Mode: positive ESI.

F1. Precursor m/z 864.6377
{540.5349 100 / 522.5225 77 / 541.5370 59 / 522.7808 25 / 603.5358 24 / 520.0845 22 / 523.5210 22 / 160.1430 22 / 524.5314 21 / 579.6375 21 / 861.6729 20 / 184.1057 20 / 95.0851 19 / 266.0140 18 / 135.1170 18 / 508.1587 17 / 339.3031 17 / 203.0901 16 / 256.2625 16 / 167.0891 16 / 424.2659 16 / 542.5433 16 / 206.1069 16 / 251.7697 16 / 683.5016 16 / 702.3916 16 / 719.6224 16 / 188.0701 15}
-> Likely formula C46H89NO13 ([M+H]+, ion C46H90NO13+). Retention time: 11.1 min.

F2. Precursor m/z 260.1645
{175.0630 100 C10H9NO2+• / 260.1658 78 precursor / 147.0663 33 / 188.0714 20 C11H10NO2+ (loss of C5H12) / 146.0609 17 C9H8NO+ / 176.0679 13 / 200.1083 10 / 169.0425 10 / 130.0648 8 C9H8N+ / 189.0761 8 / 104.0510 6 / 120.0422 6 / 120.0806 6 C8H10N+ / 218.1173 6 C13H16NO2+ (loss of C3H6) / 187.1025 6 / 119.0446 5 / 182.0777 5 / 190.1339 5 / 174.1067 5 / 178.1402 5 / 88.9460 5 / 109.9303 5 / 215.1506 5 / 247.1140 5 / 158.0709 5 / 203.1497 5 / 177.0630 5 / 231.1412 5}
-> [M+H]+ of C16H21NO2; probably 2-heptyl-3-hydroxy-4(1H)-Quinolone, CCCCCCCc1nc2ccccc2c(O)c1O or a near isomer. Likely class: Quinolines and derivatives. Confidence 0.75. Retention time: 11.9 min.
Chance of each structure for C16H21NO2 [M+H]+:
43% 2-heptyl-3-hydroxy-4(1H)-Quinolone, CCCCCCCc1nc2ccccc2c(O)c1O
57% something else

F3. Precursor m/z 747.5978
{184.0730 100 C5H15NO4P+ / 605.5486 26 / 185.0755 16 / 747.5963 8 precursor / 603.5262 8 / 606.5504 5 / 186.0825 5 / 265.2527 5 C18H33O+ / 577.5155 5 / 386.2691 4 / 267.2722 4 / 204.0880 4 / 266.2537 3 / 561.5184 3 / 385.2695 3 / 121.1043 3 / 141.1288 3 / 604.5426 3 / 247.2387 3 / 86.0991 3 / 590.3245 3 / 109.0316 3 / 309.2183 3 / 312.3195 3 / 145.0651 3 / 293.1678 3 / 364.2672 3 / 255.2065 3}
-> Ion formula probably C41H84N2O7P+. Confidence 0.58. Retention time: 8.3 min.

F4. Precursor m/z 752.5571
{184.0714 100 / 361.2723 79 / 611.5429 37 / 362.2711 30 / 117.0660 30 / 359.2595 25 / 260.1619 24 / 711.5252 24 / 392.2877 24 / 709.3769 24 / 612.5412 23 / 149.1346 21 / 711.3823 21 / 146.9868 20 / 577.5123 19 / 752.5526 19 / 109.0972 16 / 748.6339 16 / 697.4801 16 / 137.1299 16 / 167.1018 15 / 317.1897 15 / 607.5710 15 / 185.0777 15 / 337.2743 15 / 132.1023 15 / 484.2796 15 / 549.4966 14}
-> Ion formula probably C43H79NO7P+. Retention time: 11.3 min.

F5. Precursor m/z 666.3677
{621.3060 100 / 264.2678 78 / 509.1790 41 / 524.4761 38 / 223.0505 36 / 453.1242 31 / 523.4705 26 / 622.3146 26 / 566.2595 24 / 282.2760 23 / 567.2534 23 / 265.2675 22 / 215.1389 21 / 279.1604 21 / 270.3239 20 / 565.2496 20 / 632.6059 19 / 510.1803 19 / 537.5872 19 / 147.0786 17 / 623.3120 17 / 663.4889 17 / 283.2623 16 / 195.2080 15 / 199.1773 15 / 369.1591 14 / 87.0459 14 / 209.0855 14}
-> Neutral losses: C2H7N to 621.3060. Retention time: 9.8 min.

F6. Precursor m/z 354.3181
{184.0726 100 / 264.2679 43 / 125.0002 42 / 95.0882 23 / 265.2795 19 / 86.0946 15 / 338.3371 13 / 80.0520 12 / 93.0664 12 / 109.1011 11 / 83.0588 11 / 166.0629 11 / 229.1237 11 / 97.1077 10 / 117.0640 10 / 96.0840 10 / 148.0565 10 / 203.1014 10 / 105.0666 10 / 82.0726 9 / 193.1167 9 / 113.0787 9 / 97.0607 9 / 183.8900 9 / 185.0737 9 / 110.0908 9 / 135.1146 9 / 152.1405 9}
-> Fragments with one fitting formula: 109.1011 C8H13+. Retention time: 9.5 min.

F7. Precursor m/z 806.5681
{184.0736 100 C5H15NO4P+ / 283.9976 13 / 185.0765 12 / 86.0966 6 C5H12N+ / 806.5688 6 precursor / 146.9826 5 / 264.2669 4 C18H34N+ / 751.5251 3 / 345.2496 3 / 337.2739 3 / 266.9998 3 / 234.2400 3 / 421.2884 3 / 285.0000 3 / 453.1609 3 / 274.3257 3 / 662.6151 3 / 142.8638 3 / 550.5182 3 / 363.2993 2 / 446.3275 2 / 510.3431 2 / 265.9872 2 / 139.0009 2 / 502.4915 2 / 186.0907 2 / 192.1262 2 / 784.6848 2}
-> Likely formula C46H80NO8P ([M+H]+, ion C46H81NO8P+). Likely class: Glycerophospholipids. Confidence 0.84. Retention time: 9.1 min.

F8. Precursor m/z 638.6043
{264.2676 100 C18H34N+ / 282.2784 25 C18H36NO+ / 252.2673 23 C17H34N+ / 265.2716 19 / 602.5889 14 C40H76NO2+ (loss of 2 H2O) / 283.2886 9 / 95.0887 9 / 253.2704 8 / 620.5912 8 / 603.5942 6 / 207.2466 5 / 635.7155 5 / 593.4865 5 / 192.0955 5 / 254.2465 5 C16H32NO+ / 89.9629 5 / 267.2565 5 / 386.3924 5 / 264.3066 5 / 266.2812 5 / 377.1913 5 / 380.3636 4 / 284.2910 4 / 143.1369 4 / 301.1857 4 / 415.3617 4 / 187.1467 4 C14H19+ / 268.2658 4}
-> A weak lead: Cer 40:1;O3, C40H79NO4, [M+H]+. Confidence 0.58. Retention time: 12.0 min.

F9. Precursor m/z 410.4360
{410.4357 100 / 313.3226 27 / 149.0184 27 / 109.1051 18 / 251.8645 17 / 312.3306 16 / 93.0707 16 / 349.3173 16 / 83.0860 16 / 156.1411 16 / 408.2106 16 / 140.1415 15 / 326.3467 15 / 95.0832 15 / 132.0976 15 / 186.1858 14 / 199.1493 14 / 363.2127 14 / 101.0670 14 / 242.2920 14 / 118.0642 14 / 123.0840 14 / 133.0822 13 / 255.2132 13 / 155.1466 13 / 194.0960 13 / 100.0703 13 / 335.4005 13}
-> Ion formula probably C27H56NO+. This scan alone may not settle the call. Retention time: 12.1 min.

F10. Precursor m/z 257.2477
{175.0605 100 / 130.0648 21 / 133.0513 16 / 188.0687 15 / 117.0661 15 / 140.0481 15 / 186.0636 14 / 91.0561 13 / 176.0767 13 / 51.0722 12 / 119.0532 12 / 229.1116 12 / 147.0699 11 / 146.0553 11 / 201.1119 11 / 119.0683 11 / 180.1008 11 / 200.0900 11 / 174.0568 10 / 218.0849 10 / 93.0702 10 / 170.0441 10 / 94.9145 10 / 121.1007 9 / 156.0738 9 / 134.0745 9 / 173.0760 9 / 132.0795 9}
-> Ion formula probably C16H33O2+. Much of the strong signal is not assigned to this ion. Retention time: 9.0 min.

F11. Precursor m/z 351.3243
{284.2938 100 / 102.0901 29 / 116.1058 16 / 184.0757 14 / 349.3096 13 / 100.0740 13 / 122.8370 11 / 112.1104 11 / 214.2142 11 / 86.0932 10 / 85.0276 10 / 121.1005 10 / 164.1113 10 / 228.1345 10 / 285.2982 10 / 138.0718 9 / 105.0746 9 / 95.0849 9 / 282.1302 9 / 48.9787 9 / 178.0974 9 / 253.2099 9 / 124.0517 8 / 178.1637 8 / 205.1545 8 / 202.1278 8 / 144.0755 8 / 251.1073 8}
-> Fragments with one fitting formula: 144.0755 C5H10N3O2+, 121.1005 C9H13+, 95.0849 C7H11+, 85.0276 C4H5O2+. Retention time: 10.4 min.

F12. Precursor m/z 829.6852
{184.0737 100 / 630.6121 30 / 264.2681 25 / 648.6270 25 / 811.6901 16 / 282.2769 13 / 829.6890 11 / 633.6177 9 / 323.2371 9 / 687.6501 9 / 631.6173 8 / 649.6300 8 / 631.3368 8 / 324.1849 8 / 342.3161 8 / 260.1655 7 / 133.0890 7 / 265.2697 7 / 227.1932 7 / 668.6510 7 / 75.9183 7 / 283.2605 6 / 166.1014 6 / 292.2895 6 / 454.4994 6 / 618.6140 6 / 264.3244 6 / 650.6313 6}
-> No annotation. Retention time: 12.2 min.

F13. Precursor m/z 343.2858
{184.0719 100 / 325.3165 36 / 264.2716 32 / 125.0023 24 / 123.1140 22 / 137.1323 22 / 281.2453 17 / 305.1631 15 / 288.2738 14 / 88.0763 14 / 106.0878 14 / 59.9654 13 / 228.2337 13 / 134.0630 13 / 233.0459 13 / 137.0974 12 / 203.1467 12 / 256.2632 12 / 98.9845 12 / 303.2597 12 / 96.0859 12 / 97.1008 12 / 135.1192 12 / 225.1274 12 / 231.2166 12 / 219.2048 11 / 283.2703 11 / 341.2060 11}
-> Fragments with one fitting formula: 137.1323 C10H17+, 97.1008 C7H13+, 88.0763 C4H10NO+. Retention time: 9.3 min.

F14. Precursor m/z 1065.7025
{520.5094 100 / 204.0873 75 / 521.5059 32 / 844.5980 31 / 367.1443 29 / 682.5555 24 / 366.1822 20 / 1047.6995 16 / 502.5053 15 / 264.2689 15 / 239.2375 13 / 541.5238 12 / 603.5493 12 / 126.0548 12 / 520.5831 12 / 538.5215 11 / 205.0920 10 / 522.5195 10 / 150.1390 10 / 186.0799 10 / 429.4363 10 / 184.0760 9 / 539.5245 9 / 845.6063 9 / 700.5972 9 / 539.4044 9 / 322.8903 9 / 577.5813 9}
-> Likely formula C54H100N2O18 ([M+H]+, ion C54H101N2O18+). Retention time: 10.3 min.

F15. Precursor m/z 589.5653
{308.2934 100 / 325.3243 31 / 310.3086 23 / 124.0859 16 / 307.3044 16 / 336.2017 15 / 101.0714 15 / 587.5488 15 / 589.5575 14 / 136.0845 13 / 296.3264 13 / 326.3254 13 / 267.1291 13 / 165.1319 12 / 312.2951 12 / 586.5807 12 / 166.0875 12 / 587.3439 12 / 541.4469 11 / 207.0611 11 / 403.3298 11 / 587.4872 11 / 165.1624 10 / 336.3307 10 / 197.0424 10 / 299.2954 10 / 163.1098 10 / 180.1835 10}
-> [M+H]+ of C38H72N2O2; probably Ethylene dioleamide, CCCCCCCCC=CCCCCCCCC(=O)NCCNC(=O)CCCCCCCC=CCCCCCCCC or a near isomer. Retention time: 11.2 min.

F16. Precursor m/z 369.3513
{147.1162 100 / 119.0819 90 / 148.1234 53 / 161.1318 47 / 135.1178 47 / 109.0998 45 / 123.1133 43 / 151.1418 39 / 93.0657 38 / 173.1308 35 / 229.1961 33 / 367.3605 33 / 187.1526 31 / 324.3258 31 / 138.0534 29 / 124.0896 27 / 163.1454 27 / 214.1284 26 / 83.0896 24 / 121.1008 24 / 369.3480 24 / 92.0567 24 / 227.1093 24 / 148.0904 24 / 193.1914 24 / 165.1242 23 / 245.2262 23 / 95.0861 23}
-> Ion formula C27H45+; adduct and structure open. Retention time: 12.1 min.

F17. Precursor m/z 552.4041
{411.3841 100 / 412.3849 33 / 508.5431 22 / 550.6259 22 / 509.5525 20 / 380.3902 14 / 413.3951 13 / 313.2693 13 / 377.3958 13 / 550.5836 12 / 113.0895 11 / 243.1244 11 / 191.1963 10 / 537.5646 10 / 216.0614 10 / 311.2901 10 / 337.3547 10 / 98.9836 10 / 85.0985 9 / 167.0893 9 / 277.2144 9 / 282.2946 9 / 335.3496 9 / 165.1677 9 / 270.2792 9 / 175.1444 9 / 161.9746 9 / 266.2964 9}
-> Ion formula probably C28H59NO7P+. Retention time: 9.3 min.

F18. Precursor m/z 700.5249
{184.0736 100 C5H15NO4P+ / 339.2903 40 C21H39O3+ / 337.2763 39 C24H35N+• / 422.3602 28 C26H48NO3+ / 643.5909 27 / 563.5074 26 / 264.1241 22 C14H18NO4+ / 118.0512 21 / 123.1185 20 / 378.3128 20 / 257.2592 20 / 149.1367 19 / 277.3004 19 / 121.1008 19 C9H13+ / 127.1463 18 / 120.9671 18 / 605.5458 18 C39H73O4+ (loss of H2NO3P) / 440.7684 18 / 338.2679 17 C20H36NO3+ / 375.3223 17 / 313.2692 17 / 421.2335 17 C20H38O7P+ / 95.0851 17 C7H11+ / 112.0896 17 / 494.5662 17 C34H72N+ / 426.4102 16 C30H52N+ / 438.3096 16 / 164.0016 16}
-> Ion formula probably C39H75NO7P+. Likely class: Glycerophospholipids. This scan alone may not settle the call. Confidence 0.87. Retention time: 11.0 min.

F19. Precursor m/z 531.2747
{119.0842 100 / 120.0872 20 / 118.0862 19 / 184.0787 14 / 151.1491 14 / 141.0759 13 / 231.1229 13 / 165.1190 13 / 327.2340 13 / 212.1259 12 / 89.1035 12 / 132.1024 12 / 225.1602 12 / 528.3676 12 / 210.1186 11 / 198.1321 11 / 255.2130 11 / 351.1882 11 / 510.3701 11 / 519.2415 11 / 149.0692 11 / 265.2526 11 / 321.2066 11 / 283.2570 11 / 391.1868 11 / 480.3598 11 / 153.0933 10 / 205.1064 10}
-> Fragments with one fitting formula: 141.0759 C5H9N4O+, 132.1024 C6H14NO2+, 118.0862 C5H12NO2+. Retention time: 8.7 min.

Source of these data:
Source given for the study: Pseudomonas aeruginosa group
Mass spectrometer: maXis
This injection: setting: pH 8; health: cystic fibrosis; material: sputum culture in artificial CF medium
Title: WinCF pH Experiments
Accession: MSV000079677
